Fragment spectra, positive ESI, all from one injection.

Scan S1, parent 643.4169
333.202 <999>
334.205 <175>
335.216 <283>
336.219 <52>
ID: Candidate ion formulas, none certain: C31H64O11P+ (score 0.08, explains 100%). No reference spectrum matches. Elutes at 5.2 min.

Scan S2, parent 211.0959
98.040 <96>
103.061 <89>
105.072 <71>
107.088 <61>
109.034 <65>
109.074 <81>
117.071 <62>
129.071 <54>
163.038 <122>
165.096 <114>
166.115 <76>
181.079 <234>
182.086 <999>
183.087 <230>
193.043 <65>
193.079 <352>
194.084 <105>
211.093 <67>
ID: Best ion formula, uncertain: C11H15O4+. The call may need more than this one scan. Some main peaks are unassigned, so the spectrum may be mixed. Elutes at 3.8 min.

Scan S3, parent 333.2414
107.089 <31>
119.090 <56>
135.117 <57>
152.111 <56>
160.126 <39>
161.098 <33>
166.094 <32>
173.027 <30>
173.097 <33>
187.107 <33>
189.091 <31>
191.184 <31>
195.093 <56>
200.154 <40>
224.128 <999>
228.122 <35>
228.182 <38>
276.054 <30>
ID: Best ion formula, uncertain: C21H33O3+. The call may need more than this one scan. Some main peaks are unassigned, so the spectrum may be mixed. Elutes at 7.3 min.

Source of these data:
Organism: Trachymyrmex septentrionalis fungus garden with Trichoderma
Instrument: impact
Preparation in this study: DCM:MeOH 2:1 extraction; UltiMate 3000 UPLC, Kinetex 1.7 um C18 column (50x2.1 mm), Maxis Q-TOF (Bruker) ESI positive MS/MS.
This injection: material: fungus garden; extract: dichloromethane-methanol 2:1; treatment: Trichoderma sp. JKS1879
Dataset: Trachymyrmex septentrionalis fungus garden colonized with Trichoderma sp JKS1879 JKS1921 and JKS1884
Keywords: Fungus garden, Trichoderma
Repository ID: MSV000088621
